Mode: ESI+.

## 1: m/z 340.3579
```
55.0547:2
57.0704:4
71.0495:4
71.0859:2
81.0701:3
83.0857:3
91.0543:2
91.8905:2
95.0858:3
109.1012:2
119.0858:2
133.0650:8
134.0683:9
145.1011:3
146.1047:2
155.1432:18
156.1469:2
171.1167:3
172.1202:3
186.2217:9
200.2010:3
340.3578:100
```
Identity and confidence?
Best ion formula, uncertain: C22H46NO+. (p = 0.55). Elutes at 284 s.
Chance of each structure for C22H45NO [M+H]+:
Docosanamide, CCCCCCCCCCCCCCCCCCCCCC(N)=O (16%)
none of these (84%)
Peak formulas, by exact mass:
55.0547 = C4H7+
57.0704 = C4H9+
71.0495 = C4H7O+
71.0859 = C5H11+
81.0701 = C6H9+
83.0857 = C6H11+
95.0858 = C7H11+
109.1012 = C8H13+
155.1432 = C10H19O+
186.2217 = C12H28N+
200.2010 = C12H26NO+
340.3578 = C22H46NO+ (precursor)

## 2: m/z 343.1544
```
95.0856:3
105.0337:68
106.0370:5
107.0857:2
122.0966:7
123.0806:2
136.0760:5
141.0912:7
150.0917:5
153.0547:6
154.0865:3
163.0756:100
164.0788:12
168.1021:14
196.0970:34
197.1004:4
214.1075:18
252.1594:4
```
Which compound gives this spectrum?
[M+H]+ of C20H22O5; probably Di(propylene glycol) dibenzoate, CC(COCC(C)OC(=O)c1ccccc1)OC(=O)c1ccccc1 or a near isomer. Likely class: Benzene and substituted derivatives. (p = 0.90). Elutes at 285 s.
Chance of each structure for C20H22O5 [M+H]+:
Di(propylene glycol) dibenzoate, CC(COCC(C)OC(=O)c1ccccc1)OC(=O)c1ccccc1 (48%)
2-(2-benzoyloxypropoxy)propyl benzoate, CC(COC(=O)c1ccccc1)OCC(C)OC(=O)c1ccccc1 (16%)
3-(3-benzoyloxypropoxy)propyl benzoate, O=C(OCCCOCCCOC(=O)c1ccccc1)c1ccccc1 (5%)
2-(1-benzoyloxypropan-2-yloxy)propyl benzoate, CC(COC(=O)c1ccccc1)OC(C)COC(=O)c1ccccc1 (5%)
none of these (26%)
Peak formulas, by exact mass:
105.0337 = C7H5O+
141.0912 = C8H13O2+
153.0547 = C8H9O3+
163.0756 = C10H11O2+

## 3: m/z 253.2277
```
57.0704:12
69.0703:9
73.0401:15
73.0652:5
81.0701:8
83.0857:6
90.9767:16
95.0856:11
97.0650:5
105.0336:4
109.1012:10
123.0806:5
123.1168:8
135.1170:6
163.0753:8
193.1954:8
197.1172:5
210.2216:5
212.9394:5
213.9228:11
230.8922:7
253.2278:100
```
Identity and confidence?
Best ion formula, uncertain: C15H29N2O+. This scan alone may not settle the call. (p = 0.70). Elutes at 285 s.
Chance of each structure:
CC1(C)C2CCC(C2)C1(C)NC(=O)C[N+](C)(C)C as [M]+ (9%)
CC(C)=CCNC(=O)C1CCC(N)C(C)C1(C)C as [M+H]+ (3%)
none of these (88%)
Peak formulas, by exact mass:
57.0704 = C4H9+
69.0703 = C5H9+
73.0401 = C2H5N2O+
73.0652 = C4H9O+
81.0701 = C6H9+
83.0857 = C6H11+
95.0856 = C7H11+
97.0650 = C6H9O+
105.0336 = C7H5O+
109.1012 = C8H13+
123.0806 = C8H11O+
123.1168 = C9H15+
135.1170 = C10H15+
193.1954 = C14H25+ (loss of CH4N2O)
210.2216 = C14H28N+ (loss of HNCO)
253.2278 = C15H29N2O+ (precursor)

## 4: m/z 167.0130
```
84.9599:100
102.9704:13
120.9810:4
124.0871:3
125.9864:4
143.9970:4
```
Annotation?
Likely inorganic or metal-containing ion. (p = 0.80). Elutes at 286 s.

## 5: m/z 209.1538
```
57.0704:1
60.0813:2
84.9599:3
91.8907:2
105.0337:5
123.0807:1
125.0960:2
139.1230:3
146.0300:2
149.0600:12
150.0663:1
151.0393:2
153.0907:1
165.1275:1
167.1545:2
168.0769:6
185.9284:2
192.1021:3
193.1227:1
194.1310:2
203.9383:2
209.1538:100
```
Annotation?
Best ion formula, uncertain: C13H21O2+. This scan alone may not settle the call. Elutes at 287 s.

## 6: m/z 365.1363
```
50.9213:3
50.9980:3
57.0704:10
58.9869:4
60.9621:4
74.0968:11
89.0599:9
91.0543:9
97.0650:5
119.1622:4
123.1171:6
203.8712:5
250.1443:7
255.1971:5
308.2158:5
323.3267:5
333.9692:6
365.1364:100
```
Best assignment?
Best ion formula, uncertain: C20H22NaO5+. This scan alone may not settle the call. Elutes at 290 s.

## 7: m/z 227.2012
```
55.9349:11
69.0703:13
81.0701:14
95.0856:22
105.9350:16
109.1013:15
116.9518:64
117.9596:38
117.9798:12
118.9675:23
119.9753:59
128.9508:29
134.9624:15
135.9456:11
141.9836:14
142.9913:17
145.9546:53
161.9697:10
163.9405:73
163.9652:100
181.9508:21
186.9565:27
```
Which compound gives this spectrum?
C14H27O2+; most likely C14H26O2 as [M+H]+. No structure assigned. Much of the strong signal is not assigned to this ion. Elutes at 290 s.

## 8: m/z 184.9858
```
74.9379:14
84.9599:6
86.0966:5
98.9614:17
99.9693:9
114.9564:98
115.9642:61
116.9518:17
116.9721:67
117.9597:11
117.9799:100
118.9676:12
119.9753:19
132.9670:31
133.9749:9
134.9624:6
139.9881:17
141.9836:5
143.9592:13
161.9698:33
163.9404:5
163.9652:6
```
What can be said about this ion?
Likely inorganic or metal-containing ion. (p = 0.80). Elutes at 291 s.

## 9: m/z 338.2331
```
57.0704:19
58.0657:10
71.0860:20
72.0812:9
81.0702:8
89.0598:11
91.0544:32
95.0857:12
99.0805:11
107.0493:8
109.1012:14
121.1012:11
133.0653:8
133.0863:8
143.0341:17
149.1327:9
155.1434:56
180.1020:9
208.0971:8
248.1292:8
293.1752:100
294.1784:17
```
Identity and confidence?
C19H32NO4+; most likely C19H28O4 as [M+NH4]+. No structure assigned. (p = 0.82). Elutes at 293 s.
Chance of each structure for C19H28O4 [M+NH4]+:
2-decanoyloxy-3-phenylpropanoic acid, CCCCCCCCCC(=O)OC(Cc1ccccc1)C(=O)O (4%)
Agglomerin D, C=C1OC(=O)C(C(=O)CCCCC=CCCCCCCC)=C1O (4%)
(2-hydroxy-3-phenylpropanoyl) decanoate, CCCCCCCCCC(=O)OC(=O)C(O)Cc1ccccc1 (3%)
none of these (89%)
Peak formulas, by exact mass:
57.0704 = C4H9+
71.0860 = C5H11+
81.0702 = C6H9+
91.0544 = C7H7+
95.0857 = C7H11+
99.0805 = C6H11O+
107.0493 = C7H7O+
109.1012 = C8H13+
121.1012 = C9H13+
133.0653 = C9H9O+
143.0341 = C6H7O4+
149.1327 = C11H17+
155.1434 = C10H19O+
180.1020 = C10H14NO2+
208.0971 = C11H14NO3+
293.1752 = C17H25O4+ (loss of C2H7N)

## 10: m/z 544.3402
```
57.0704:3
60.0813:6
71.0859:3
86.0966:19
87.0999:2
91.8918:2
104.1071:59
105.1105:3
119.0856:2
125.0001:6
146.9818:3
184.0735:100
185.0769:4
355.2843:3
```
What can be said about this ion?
Tentatively the lipid LPC 20:4 (C28H50NO7P, [M+H]+). (p = 0.61). Elutes at 294 s.
Peak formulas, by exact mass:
60.0813 = C3H10N+
86.0966 = C5H12N+
104.1071 = C5H14NO+
125.0001 = C2H6O4P+
184.0735 = C5H15NO4P+

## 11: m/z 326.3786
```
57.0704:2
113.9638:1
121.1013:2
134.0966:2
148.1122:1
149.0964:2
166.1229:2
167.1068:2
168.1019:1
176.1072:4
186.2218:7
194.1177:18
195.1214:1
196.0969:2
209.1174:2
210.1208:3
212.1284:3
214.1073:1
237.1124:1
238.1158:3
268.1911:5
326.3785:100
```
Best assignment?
Best ion formula, uncertain: C22H48N+. Elutes at 295 s.

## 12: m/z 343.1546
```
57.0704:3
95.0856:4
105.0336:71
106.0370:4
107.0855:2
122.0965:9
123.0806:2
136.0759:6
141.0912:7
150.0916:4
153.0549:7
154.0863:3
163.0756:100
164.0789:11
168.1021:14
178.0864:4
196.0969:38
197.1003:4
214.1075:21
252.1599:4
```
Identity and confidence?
[M+H]+ of C20H22O5; probably Di(propylene glycol) dibenzoate, CC(COCC(C)OC(=O)c1ccccc1)OC(=O)c1ccccc1 or a near isomer. (p = 0.90). Elutes at 296 s.
Chance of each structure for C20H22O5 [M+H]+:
Di(propylene glycol) dibenzoate, CC(COCC(C)OC(=O)c1ccccc1)OC(=O)c1ccccc1 (48%)
2-(2-benzoyloxypropoxy)propyl benzoate, CC(COC(=O)c1ccccc1)OCC(C)OC(=O)c1ccccc1 (16%)
3-(3-benzoyloxypropoxy)propyl benzoate, O=C(OCCCOCCCOC(=O)c1ccccc1)c1ccccc1 (5%)
2-(1-benzoyloxypropan-2-yloxy)propyl benzoate, CC(COC(=O)c1ccccc1)OC(C)COC(=O)c1ccccc1 (5%)
none of these (26%)
Peak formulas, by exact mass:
105.0336 = C7H5O+
141.0912 = C8H13O2+
153.0549 = C8H9O3+
163.0756 = C10H11O2+

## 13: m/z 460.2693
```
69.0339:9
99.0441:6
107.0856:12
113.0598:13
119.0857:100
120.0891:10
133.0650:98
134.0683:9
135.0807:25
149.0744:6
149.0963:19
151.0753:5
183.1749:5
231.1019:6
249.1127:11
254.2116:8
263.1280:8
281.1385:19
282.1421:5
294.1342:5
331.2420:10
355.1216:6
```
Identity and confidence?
C26H38NO6+; most likely C26H34O6 as [M+NH4]+. No structure assigned. (p = 0.78). Elutes at 296 s.
Peak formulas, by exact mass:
69.0339 = C4H5O+
99.0441 = C5H7O2+
107.0856 = C8H11+
113.0598 = C6H9O2+
119.0857 = C9H11+
133.0650 = C9H9O+
135.0807 = C9H11O+
149.0963 = C10H13O+
151.0753 = C9H11O2+
183.1749 = C12H23O+
231.1019 = C14H15O3+
249.1127 = C14H17O4+
254.2116 = C15H28NO2+
263.1280 = C15H19O4+
281.1385 = C15H21O5+
294.1342 = C15H20NO5+
331.2420 = C25H31+

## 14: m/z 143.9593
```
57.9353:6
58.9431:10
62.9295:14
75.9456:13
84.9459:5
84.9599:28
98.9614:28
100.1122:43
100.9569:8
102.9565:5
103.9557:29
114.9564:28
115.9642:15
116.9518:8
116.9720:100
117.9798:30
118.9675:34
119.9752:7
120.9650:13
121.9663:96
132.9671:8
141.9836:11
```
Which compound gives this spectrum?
Likely inorganic or metal-containing ion. (p = 0.80). Elutes at 296 s.

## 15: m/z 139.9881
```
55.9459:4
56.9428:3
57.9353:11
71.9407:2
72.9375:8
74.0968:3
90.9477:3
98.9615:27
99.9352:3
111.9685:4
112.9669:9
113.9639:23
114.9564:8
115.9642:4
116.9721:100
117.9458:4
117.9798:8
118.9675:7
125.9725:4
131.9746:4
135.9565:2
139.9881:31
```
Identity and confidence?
Likely inorganic or metal-containing ion. (p = 0.80). Elutes at 298 s.

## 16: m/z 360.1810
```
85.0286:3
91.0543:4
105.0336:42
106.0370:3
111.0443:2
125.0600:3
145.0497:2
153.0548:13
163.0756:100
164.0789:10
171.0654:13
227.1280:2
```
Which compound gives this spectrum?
Tentatively Di(propylene glycol) dibenzoate, CC(COCC(C)OC(=O)c1ccccc1)OC(=O)c1ccccc1 (C20H22O5, [M+NH4]+). (p = 0.61). Elutes at 299 s.
Chance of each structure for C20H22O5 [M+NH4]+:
Di(propylene glycol) dibenzoate, CC(COCC(C)OC(=O)c1ccccc1)OC(=O)c1ccccc1 (61%)
2-(2-benzoyloxypropoxy)propyl benzoate, CC(COC(=O)c1ccccc1)OCC(C)OC(=O)c1ccccc1 (14%)
2-(1-benzoyloxypropan-2-yloxy)propyl benzoate, CC(COC(=O)c1ccccc1)OC(C)COC(=O)c1ccccc1 (6%)
3-(3-benzoyloxypropoxy)propyl benzoate, O=C(OCCCOCCCOC(=O)c1ccccc1)c1ccccc1 (4%)
none of these (15%)
Peak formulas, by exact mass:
91.0543 = C7H7+
105.0336 = C7H5O+
153.0548 = C8H9O3+
163.0756 = C10H11O2+
171.0654 = C8H11O4+

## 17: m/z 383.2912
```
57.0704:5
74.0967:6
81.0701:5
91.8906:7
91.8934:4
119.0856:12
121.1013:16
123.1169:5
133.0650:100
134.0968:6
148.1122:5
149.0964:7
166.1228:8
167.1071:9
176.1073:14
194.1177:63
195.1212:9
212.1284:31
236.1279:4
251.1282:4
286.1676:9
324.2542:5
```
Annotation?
C21H39N2O4+; most likely C21H35NO4 as [M+NH4]+. No structure assigned. (p = 0.89). Elutes at 300 s.
Peak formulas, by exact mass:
57.0704 = C4H9+
74.0967 = C4H12N+
81.0701 = C6H9+
119.0856 = C9H11+
121.1013 = C9H13+
123.1169 = C9H15+
133.0650 = C9H9O+
134.0968 = C9H12N+
148.1122 = C10H14N+
149.0964 = C10H13O+
166.1228 = C10H16NO+
167.1071 = C10H15O2+
176.1073 = C11H14NO+
194.1177 = C11H16NO2+
212.1284 = C11H18NO3+
324.2542 = C19H34NO3+ (loss of C2H5NO)

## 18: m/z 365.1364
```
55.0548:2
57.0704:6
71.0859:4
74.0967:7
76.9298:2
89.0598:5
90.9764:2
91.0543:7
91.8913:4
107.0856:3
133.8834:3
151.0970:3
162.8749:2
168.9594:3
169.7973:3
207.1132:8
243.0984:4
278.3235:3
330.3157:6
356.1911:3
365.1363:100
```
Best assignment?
Best ion formula, uncertain: C20H22NaO5+. This scan alone may not settle the call. Elutes at 301 s.

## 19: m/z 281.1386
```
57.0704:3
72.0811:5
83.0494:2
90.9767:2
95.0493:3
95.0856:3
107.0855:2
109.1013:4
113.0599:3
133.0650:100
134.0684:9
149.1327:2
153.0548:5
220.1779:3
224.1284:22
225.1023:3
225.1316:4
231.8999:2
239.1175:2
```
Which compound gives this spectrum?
C15H21O5+; most likely C15H20O5 as [M+H]+. No structure assigned. (p = 0.83). Elutes at 302 s.
Peak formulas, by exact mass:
133.0650 = C9H9O+
153.0548 = C8H9O3+

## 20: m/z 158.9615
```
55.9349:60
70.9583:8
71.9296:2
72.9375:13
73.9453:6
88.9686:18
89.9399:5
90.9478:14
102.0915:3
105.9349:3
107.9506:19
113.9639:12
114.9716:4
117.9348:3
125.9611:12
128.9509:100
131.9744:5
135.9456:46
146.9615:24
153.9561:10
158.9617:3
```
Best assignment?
Likely inorganic or metal-containing ion. (p = 0.80). Elutes at 303 s.

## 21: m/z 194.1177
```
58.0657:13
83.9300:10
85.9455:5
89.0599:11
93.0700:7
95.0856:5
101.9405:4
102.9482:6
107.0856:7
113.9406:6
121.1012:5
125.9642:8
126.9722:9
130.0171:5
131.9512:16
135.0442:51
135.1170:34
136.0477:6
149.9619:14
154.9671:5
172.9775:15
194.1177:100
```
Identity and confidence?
Best ion formula, uncertain: C11H16NO2+. (p = 0.62). Elutes at 304 s.
Chance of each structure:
(3-carboxyphenyl)methyl-trimethylazanium, C[N+](C)(C)Cc1cccc(C(=O)O)c1 as [M]+ (34%)
(4-carboxyphenyl)methyl-trimethylazanium, C[N+](C)(C)Cc1ccc(C(=O)O)cc1 as [M]+ (12%)
1,3-Benzodioxolylbutanamine, CCC(N)Cc1ccc2c(c1)OCO2 as [M+H]+ (5%)
none of these (49%)
Peak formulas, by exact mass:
58.0657 = C3H8N+
93.0700 = C7H9+
95.0856 = C7H11+ (loss of C4H5NO2)
107.0856 = C8H11+ (loss of C3H5NO2)
121.1012 = C9H13+ (loss of C2H3NO2)
135.0442 = C8H7O2+ (loss of C3H9N)
135.1170 = C10H15+ (loss of CHNO2)
194.1177 = C11H16NO2+ (precursor)

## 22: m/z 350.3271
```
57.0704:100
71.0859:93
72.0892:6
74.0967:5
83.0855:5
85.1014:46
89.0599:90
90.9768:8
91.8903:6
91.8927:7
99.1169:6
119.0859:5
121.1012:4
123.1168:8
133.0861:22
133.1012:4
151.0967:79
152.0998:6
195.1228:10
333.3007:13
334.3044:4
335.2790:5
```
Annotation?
[M+NH4]+ of C19H40O4; a weak lead is 2-[2-(2-tridecoxyethoxy)ethoxy]ethanol, CCCCCCCCCCCCCOCCOCCOCCO or something close to it. (p = 0.56). Elutes at 306 s.
Chance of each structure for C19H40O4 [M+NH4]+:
2-[2-(2-tridecoxyethoxy)ethoxy]ethanol, CCCCCCCCCCCCCOCCOCCOCCO (56%)
2-[2-[2-(11-methyldodecoxy)ethoxy]ethoxy]ethanol, CC(C)CCCCCCCCCCOCCOCCOCCO (7%)
none of these (37%)
Peak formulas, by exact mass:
57.0704 = C4H9+
71.0859 = C5H11+
83.0855 = C6H11+
85.1014 = C6H13+
99.1169 = C7H15+
119.0859 = C9H11+
121.1012 = C9H13+
123.1168 = C9H15+
133.1012 = C10H13+
151.0967 = C6H15O4+
333.3007 = C19H41O4+ (loss of NH3)

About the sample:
Organism: Mus musculus
Acquired on: Q Exactive
Preparation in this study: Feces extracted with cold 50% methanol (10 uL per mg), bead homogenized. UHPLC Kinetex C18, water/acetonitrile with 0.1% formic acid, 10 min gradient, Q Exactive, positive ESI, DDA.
Method: C18 positive mode DDA Q Exactive
Study: Maternal Infant Mouse Antibiotics
